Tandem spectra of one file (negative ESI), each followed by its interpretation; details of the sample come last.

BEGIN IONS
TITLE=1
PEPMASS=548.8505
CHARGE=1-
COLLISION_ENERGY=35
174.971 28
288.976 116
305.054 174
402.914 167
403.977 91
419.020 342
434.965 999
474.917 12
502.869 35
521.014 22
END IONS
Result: Reads as inorganic or metal-containing ion. It comes off at 10.2 min.

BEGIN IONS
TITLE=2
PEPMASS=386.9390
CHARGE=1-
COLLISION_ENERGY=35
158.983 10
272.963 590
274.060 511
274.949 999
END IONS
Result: Reads as inorganic or metal-containing ion. It comes off at 10.2 min.

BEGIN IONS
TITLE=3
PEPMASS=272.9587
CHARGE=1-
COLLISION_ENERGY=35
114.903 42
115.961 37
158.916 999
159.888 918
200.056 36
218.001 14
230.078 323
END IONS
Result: Reads as inorganic or metal-containing ion. It comes off at 10.1 min.

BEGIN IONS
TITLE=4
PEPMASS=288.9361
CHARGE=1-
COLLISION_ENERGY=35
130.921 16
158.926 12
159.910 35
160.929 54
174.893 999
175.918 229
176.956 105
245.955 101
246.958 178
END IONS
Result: Reads as inorganic or metal-containing ion. It comes off at 10.2 min.

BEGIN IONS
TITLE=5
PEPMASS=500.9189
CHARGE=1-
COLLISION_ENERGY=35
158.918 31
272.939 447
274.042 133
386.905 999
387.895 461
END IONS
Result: Reads as inorganic or metal-containing ion. It comes off at 10.1 min.

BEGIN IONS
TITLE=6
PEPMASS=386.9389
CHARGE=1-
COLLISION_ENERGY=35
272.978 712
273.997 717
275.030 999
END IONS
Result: Reads as inorganic or metal-containing ion. This scan alone may not settle the call. It comes off at 10.1 min.

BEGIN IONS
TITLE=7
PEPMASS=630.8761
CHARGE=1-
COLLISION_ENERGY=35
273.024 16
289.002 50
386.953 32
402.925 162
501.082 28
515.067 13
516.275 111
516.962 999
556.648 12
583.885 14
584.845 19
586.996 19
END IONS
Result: Reads as inorganic or metal-containing ion. It comes off at 10.2 min.

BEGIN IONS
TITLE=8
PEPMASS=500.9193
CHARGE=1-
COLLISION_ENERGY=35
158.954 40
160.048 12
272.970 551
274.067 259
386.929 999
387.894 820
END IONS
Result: Reads as inorganic or metal-containing ion. It comes off at 10.2 min.

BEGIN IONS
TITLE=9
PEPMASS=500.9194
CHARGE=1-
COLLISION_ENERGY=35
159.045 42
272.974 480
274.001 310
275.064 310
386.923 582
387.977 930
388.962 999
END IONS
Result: Reads as inorganic or metal-containing ion. It comes off at 10.1 min.

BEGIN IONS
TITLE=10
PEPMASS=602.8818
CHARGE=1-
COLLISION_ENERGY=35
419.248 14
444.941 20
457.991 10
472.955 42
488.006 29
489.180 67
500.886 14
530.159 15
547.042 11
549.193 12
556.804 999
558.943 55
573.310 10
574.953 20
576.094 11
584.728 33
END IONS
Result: Reads as inorganic or metal-containing ion. It comes off at 10.2 min.

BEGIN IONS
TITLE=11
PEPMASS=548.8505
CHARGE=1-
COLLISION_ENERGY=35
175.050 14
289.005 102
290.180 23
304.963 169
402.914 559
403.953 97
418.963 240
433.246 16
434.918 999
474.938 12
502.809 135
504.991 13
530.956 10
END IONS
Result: Reads as inorganic or metal-containing ion. It comes off at 10.3 min.

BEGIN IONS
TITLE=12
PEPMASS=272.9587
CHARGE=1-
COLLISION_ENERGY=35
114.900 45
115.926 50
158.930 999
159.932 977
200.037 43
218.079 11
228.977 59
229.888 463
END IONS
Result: Reads as inorganic or metal-containing ion. This scan alone may not settle the call. It comes off at 10.1 min.

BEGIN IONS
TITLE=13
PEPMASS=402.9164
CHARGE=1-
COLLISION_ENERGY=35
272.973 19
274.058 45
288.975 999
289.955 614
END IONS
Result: Reads as inorganic or metal-containing ion. It comes off at 10.1 min.

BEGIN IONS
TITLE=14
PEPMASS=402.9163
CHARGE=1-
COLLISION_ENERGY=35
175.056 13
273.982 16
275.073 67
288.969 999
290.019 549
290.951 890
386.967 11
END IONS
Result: Reads as inorganic or metal-containing ion. This scan alone may not settle the call. It comes off at 10.2 min.

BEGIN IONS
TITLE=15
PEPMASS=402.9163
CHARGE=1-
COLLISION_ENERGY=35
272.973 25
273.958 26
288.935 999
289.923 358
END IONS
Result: Reads as inorganic or metal-containing ion. It comes off at 10.2 min.

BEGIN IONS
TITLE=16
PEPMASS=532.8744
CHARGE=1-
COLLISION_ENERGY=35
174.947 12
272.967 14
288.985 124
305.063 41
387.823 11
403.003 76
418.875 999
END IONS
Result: Reads as inorganic or metal-containing ion. It comes off at 10.1 min.

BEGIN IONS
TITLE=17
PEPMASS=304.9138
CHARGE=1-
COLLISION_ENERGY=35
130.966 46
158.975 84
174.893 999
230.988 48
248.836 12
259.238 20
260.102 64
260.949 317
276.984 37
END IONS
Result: Reads as inorganic or metal-containing ion. It comes off at 10.3 min.

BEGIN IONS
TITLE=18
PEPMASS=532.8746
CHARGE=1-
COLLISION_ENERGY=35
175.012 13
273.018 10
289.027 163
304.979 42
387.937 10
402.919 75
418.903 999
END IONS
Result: Reads as inorganic or metal-containing ion. It comes off at 10.1 min.

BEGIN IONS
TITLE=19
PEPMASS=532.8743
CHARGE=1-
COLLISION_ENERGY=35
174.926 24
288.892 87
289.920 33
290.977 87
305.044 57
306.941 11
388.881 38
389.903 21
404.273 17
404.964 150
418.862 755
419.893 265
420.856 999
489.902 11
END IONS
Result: Reads as inorganic or metal-containing ion. It comes off at 10.2 min.

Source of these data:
Listed for the study as a whole: Petroselinum crispum, blank sample
Mass spectrometer: LTQ-FT (Thermo Fisher Scientific)
Run details: organism: Petroselinum crispum; treatment: cultivation shelf grown; cultivar: Paramount; tissue: shoot
Data set: LC-MS analysis of parsley
Repository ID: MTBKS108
